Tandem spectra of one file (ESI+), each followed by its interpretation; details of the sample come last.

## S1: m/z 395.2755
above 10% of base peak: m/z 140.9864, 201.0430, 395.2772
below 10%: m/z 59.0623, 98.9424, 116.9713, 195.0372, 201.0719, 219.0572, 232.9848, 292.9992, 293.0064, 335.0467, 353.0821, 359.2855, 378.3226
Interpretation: The ion is C21H40NaO5+. This ion alone may not settle the call. It comes off at 199 s.

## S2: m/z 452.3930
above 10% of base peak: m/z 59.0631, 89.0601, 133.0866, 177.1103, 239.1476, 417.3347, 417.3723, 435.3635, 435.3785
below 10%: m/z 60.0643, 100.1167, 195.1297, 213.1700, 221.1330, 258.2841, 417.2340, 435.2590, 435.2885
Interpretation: Fragments with one fitting formula: 133.0866 C6H13O3+, 89.0601 C4H9O2+. Often a marker: 133.0866 (polyethylene glycol unit); isomers are possible. It comes off at 222 s.

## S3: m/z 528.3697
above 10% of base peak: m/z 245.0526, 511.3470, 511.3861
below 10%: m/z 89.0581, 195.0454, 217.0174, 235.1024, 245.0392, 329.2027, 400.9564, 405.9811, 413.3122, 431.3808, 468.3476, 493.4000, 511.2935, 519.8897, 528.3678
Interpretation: Mass differences fit NH3 to 511.3470. Assigned ions: 511.3470 C29H51O5S+, 217.0174 C8H9O5S+. Ion formula probably C29H54NO5S+. (p = 0.79). It comes off at 225 s.

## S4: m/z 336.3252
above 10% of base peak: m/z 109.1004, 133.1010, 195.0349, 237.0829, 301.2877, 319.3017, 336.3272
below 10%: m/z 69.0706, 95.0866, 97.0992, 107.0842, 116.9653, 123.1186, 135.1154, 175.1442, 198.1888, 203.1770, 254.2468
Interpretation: Main product ions: 319.3017 C22H39O+, 301.2877 C22H37+, 133.1010 C10H13+, 109.1004 C8H13+. Ion formula probably C22H42NO+. (p = 0.70). It comes off at 231 s.

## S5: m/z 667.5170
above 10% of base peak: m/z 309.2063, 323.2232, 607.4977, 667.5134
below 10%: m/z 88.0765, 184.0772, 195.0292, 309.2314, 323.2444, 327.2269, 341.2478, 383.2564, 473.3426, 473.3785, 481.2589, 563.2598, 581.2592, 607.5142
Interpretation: Mass differences fit C2H4O2 to 607.4977. Fragments with one fitting formula: 88.0765 C4H10NO+. It comes off at 200 s.

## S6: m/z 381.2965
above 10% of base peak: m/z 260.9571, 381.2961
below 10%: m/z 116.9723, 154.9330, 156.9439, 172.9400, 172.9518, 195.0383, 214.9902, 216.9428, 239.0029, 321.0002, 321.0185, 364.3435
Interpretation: Ion formula probably C21H42NaO4+. This ion alone may not settle the call. It comes off at 227 s.

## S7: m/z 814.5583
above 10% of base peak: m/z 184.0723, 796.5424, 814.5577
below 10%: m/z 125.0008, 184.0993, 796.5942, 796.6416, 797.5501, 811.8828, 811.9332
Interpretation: Ion formula probably C44H81NO10P+. A better scan would help confirm this. It comes off at 231 s.

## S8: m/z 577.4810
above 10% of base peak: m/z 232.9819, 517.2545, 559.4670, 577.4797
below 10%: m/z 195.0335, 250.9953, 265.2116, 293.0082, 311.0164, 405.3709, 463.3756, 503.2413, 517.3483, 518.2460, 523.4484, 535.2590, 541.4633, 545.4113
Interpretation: Ion formula probably C36H65O5+. A better scan would help confirm this. Some main peaks are unassigned, so the spectrum may be mixed. It comes off at 194 s.

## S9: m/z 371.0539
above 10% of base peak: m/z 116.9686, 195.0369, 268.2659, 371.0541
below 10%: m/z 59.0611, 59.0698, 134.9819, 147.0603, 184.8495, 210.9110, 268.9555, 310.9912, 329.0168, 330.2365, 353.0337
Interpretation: Likely metal adduct ion. A better scan would help confirm this. (p = 0.76). It comes off at 196 s.

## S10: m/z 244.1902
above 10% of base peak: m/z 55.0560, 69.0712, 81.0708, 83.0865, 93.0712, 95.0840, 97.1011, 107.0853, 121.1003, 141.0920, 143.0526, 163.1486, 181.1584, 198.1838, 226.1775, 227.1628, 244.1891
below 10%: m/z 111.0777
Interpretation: Fragments with one fitting formula: 141.0920 C8H13O2+, 97.1011 C7H13+, 83.0865 C6H11+, 81.0708 C6H9+. It comes off at 201 s.

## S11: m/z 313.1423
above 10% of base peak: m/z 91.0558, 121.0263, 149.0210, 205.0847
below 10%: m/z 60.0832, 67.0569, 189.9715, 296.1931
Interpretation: The ion is C19H21O4+. A better scan would help confirm this. It comes off at 198 s.

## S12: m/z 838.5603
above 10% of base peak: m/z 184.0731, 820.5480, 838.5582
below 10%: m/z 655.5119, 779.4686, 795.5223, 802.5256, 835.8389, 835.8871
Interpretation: Main product ions: 820.5480 C46H79NO9P+, 184.0731 C5H15NO4P+. Likely formula C46H80NO10P ([M+H]+, ion C46H81NO10P+). Likely class: Glycerophospholipids. (p = 0.78). It comes off at 221 s.

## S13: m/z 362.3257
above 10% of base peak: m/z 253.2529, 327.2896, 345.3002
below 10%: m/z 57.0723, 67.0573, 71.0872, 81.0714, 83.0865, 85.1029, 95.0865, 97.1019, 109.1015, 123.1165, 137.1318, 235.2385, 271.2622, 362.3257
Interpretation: Mass differences fit NH3 to 345.3002, H2O + NH3 to 327.2896. Probably MG 17:0, C20H40O4, as [M+NH4]+. (p = 0.83). It comes off at 196 s.

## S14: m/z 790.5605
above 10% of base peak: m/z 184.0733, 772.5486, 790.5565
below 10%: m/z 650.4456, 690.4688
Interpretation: Fragments: 772.5486 C42H79NO9P+, 184.0733 C5H15NO4P+. Ion formula probably C42H81NO10P+. Likely class: Glycerophospholipids. (p = 0.90). It comes off at 216 s.

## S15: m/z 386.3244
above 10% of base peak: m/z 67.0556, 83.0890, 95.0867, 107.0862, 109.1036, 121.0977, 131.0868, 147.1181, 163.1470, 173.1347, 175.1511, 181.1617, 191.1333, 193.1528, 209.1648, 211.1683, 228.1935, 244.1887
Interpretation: Ion formula probably C22H44NO4+. A better scan would help confirm this. Some main peaks are unassigned, so the spectrum may be mixed. It comes off at 203 s.

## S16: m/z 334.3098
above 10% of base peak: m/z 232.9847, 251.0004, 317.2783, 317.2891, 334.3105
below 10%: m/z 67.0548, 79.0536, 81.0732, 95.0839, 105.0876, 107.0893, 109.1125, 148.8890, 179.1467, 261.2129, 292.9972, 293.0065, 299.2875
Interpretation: Fragments: 79.0536 C6H7+, 67.0548 C5H7+. Ion formula probably C22H40NO+. It comes off at 201 s.

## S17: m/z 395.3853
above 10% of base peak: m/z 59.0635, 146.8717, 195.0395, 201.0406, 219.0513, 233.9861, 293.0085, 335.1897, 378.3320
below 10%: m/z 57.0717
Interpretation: Ion formula probably C26H51O2+. A better scan would help confirm this. It comes off at 229 s.

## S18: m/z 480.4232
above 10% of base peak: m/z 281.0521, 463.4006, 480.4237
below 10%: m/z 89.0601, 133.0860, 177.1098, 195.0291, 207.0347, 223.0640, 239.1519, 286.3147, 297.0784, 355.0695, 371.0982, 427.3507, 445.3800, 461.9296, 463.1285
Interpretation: Mass differences fit NH3 to 463.4006. [M+NH4]+ of C26H54O6; a weak lead is 2-[2-[2-[2-(2-hexadecoxyethoxy)ethoxy]ethoxy]ethoxy]ethanol, CCCCCCCCCCCCCCCCOCCOCCOCCOCCOCCO or something close to it. Likely class: Organooxygen compounds. (p = 0.55). It comes off at 220 s.
Possible structures for C26H54O6 [M+NH4]+ (probability): 2-[2-[2-[2-(2-hexadecoxyethoxy)ethoxy]ethoxy]ethoxy]ethanol, CCCCCCCCCCCCCCCCOCCOCCOCCOCCOCCO (0.55); something else (0.45)

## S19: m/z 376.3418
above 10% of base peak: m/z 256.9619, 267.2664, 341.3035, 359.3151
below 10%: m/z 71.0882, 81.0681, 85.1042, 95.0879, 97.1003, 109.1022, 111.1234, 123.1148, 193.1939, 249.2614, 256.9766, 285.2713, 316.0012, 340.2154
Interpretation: Tentatively the lipid MG 18:0 (C21H42O4, [M+NH4]+). This ion alone may not settle the call. (p = 0.52). It comes off at 227 s.

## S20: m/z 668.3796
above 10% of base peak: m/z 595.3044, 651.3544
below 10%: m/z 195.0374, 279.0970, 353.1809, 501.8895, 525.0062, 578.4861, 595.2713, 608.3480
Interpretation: Mass differences fit NH3 to 651.3544. Candidate ion formulas, none certain: C42H49F3N3O+ 0.09. It comes off at 230 s.

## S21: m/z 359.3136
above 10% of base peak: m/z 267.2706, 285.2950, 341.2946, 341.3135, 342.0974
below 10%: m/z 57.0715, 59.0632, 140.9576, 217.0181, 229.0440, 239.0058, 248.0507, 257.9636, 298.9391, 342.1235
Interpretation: Ion formula probably C21H43O4+. A better scan would help confirm this. Some main peaks are unassigned, so the spectrum may be mixed. It comes off at 227 s.

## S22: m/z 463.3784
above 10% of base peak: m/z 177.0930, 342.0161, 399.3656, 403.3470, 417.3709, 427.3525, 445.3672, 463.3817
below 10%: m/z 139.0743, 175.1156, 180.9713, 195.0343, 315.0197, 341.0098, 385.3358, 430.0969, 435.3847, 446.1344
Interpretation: Mass differences fit CH2O2 + H2O to 399.3656. Likely formula C29H50O4 ([M+H]+, ion C29H51O4+). A better scan would help confirm this. (p = 0.81). It comes off at 209 s.
Possible structures for C29H50O4 [M+H]+ (probability): CC1=C(C)C(=O)C2(CCC(C)(O)CCCC(C)CCCC(C)CCCC(C)C)OC2(C)C1=O (0.11); Alpha-Tocospiro A, CC(=O)C1(O)C(C)=C(C)C(=O)C12CCC(C)(CCCC(C)CCCC(C)CCCC(C)C)O2 (0.10); CC1=C(CCC(C)(O)CCCC(C)CCCC(C)CCCC(C)C)C(=O)C2(C)OC2(C)C1=O (0.10); CC(=O)C12OC(C)(CCCC(C)CCCC(C)CCCC(C)C)CCC1(O)C(=O)C(C)=C2C (0.05); CC1=C2CCC(C)(CCCC(C)CCCC(C)CCCC(C)C)OC23OC3(C)C(C)(O)C1=O (0.03); something else (0.61)

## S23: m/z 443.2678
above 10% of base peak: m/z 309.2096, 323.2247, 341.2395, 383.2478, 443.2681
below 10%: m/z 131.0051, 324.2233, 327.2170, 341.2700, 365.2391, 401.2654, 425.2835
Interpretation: Mass differences fit C2H4O2 to 383.2478. Candidate ion formulas, none certain: C20H45O6P2+ 0.21. It comes off at 194 s.

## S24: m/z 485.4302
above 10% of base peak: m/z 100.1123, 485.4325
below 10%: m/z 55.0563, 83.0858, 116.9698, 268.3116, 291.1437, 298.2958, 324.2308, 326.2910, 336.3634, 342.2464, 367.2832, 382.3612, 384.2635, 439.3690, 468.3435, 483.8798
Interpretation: Fragments with one fitting formula: 100.1123 C6H14N+, 83.0858 C6H11+. Candidate ion formulas, none certain: C28H57N2O4+ 0.32. It comes off at 202 s.

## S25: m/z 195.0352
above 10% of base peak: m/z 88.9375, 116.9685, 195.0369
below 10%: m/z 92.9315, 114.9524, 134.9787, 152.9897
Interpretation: Likely inorganic or metal-containing ion. (p = 0.80). It comes off at 195 s.

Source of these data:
Species: Homo sapiens
Study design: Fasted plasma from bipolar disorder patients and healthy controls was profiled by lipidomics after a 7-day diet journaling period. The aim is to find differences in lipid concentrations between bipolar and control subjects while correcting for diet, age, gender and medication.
Clinical group: bipolar disorder (type I)
Material: fasted plasma
Method: positive mode QTOF
Dataset: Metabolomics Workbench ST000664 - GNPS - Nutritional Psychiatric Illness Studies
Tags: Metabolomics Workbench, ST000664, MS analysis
